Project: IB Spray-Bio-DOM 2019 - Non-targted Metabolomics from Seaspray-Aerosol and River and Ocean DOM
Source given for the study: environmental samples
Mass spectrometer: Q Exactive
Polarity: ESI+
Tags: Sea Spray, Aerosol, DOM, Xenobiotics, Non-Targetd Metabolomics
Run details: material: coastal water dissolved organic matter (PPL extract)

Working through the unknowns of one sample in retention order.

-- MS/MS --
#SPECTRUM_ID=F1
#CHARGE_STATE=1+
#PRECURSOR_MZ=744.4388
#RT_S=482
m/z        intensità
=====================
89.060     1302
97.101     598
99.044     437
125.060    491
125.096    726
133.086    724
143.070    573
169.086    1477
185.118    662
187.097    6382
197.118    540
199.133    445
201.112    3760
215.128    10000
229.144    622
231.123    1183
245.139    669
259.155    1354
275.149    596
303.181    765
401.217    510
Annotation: Tentatively O=C(CCCCCCC(=O)OCCOCCOCCOC(=O)CCCCCCC(=O)OCCOCCOCCO)OCCOCCOCCO or a related isomer (C34H62O16, [M+NH4]+).
Peak formulas, by exact mass: 401.217: C20H33O8+ | 303.181: C15H27O6+ | 275.149: C13H23O6+ | 259.155: C13H23O5+ | 245.139: C12H21O5+ | 231.123: C11H19O5+ | 229.144: C12H21O4+ | 215.128: C11H19O4+ | 201.112: C10H17O4+ | 199.133: C11H19O3+ | 197.118: C11H17O3+ | 187.097: C9H15O4+ | 185.118: C10H17O3+ | 169.086: C9H13O3+ | 143.070: C7H11O3+ | 125.096: C8H13O+ | 125.060: C7H9O2+ | 99.044: C5H7O2+ | 97.101: C7H13+ | 89.060: C4H9O2+

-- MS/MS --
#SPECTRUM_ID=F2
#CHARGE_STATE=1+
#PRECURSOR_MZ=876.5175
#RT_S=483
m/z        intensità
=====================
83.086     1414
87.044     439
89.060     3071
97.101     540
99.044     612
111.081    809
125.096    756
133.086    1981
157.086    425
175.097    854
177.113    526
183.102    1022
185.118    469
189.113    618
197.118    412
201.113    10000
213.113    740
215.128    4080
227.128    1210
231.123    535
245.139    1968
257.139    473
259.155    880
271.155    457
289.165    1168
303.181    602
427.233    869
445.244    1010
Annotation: Low-mass fragments fit 125.096 C8H13O+, 111.081 C7H11O+, 99.044 C5H7O2+, 97.101 C7H13+, 89.060 C4H9O2+, 83.086 C6H11+. Often a marker: 89.060 (polyethylene glycol unit); isomers are possible. No confident formula. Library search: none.

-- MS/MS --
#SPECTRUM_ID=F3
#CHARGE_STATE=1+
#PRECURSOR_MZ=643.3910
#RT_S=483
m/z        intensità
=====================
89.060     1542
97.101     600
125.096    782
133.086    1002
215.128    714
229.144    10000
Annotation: Ion formula probably C30H59O14+.
Peak formulas, by exact mass: 229.144: C12H21O4+ | 215.128: C11H19O4+ | 125.096: C8H13O+ | 97.101: C7H13+ | 89.060: C4H9O2+

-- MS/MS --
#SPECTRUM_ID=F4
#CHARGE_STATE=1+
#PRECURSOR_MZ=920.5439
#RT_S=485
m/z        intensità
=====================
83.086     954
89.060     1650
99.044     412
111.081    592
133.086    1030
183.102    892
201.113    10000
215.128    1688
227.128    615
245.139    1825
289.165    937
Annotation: Low-mass fragments fit 111.081 C7H11O+, 89.060 C4H9O2+, 83.086 C6H11+. Often a marker: 89.060 (polyethylene glycol unit); isomers are possible. No confident formula. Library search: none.

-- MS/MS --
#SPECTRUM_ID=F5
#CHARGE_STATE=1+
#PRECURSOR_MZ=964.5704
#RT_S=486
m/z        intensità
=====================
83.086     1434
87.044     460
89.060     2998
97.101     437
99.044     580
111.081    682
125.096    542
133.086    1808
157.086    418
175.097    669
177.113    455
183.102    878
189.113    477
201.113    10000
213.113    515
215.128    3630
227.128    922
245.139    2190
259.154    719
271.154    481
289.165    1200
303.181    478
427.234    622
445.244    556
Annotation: Low-mass fragments fit 125.096 C8H13O+, 111.081 C7H11O+, 99.044 C5H7O2+, 89.060 C4H9O2+, 83.086 C6H11+. Often a marker: 89.060 (polyethylene glycol unit); isomers are possible. No confident formula. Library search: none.

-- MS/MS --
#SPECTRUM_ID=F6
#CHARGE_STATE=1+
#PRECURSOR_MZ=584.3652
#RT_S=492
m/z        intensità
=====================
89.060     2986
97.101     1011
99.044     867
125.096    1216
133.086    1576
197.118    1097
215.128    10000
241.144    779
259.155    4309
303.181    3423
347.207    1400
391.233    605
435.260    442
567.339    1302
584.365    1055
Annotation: Likely formula C27H50O12 ([M+NH4]+, ion C27H54NO12+).
Peak formulas, by exact mass: 584.365: precursor | 567.339: C27H51O12+ (NH3 lost) | 435.260: C21H39O9+ | 391.233: C19H35O8+ | 347.207: C17H31O7+ | 303.181: C15H27O6+ | 259.155: C13H23O5+ | 241.144: C13H21O4+ | 215.128: C11H19O4+ | 197.118: C11H17O3+ | 125.096: C8H13O+ | 99.044: C5H7O2+ | 97.101: C7H13+ | 89.060: C4H9O2+

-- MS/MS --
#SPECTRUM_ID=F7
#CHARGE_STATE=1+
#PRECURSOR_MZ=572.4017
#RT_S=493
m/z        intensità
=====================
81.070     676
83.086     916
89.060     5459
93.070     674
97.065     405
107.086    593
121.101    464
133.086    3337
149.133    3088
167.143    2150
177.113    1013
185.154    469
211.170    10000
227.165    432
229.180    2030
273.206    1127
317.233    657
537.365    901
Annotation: Likely formula C27H54O11 ([M+NH4]+, ion C27H58NO11+). A better scan would help confirm this.
Peak formulas, by exact mass: 537.365: C27H53O10+ (H2O + NH3 lost) | 273.206: C15H29O4+ | 229.180: C13H25O3+ | 227.165: C13H23O3+ | 211.170: C13H23O2+ | 185.154: C11H21O2+ | 167.143: C11H19O+ | 149.133: C11H17+ | 121.101: C9H13+ | 107.086: C8H11+ | 97.065: C6H9O+ | 93.070: C7H9+ | 89.060: C4H9O2+ | 83.086: C6H11+ | 81.070: C6H9+

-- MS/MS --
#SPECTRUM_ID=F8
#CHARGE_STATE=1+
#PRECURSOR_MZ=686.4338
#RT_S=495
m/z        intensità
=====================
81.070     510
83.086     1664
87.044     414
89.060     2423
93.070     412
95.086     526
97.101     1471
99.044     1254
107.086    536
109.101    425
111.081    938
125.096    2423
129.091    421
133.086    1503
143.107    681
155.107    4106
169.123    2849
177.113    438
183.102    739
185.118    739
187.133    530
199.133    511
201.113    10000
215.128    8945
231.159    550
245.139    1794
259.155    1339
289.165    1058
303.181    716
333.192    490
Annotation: Ion formula probably C32H64NO14+. This ion alone may not settle the call.
Peak formulas, by exact mass: 333.192: C16H29O7+ | 303.181: C15H27O6+ | 289.165: C14H25O6+ | 259.155: C13H23O5+ | 245.139: C12H21O5+ | 231.159: C12H23O4+ | 215.128: C11H19O4+ | 201.113: C10H17O4+ | 199.133: C11H19O3+ | 187.133: C10H19O3+ | 185.118: C10H17O3+ | 183.102: C10H15O3+ | 169.123: C10H17O2+ | 155.107: C9H15O2+ | 143.107: C8H15O2+ | 129.091: C7H13O2+ | 125.096: C8H13O+ | 111.081: C7H11O+ | 109.101: C8H13+ | 107.086: C8H11+ | 99.044: C5H7O2+ | 97.101: C7H13+ | 95.086: C7H11+ | 93.070: C7H9+ | 89.060: C4H9O2+ | 87.044: C4H7O2+ | 83.086: C6H11+ | 81.070: C6H9+
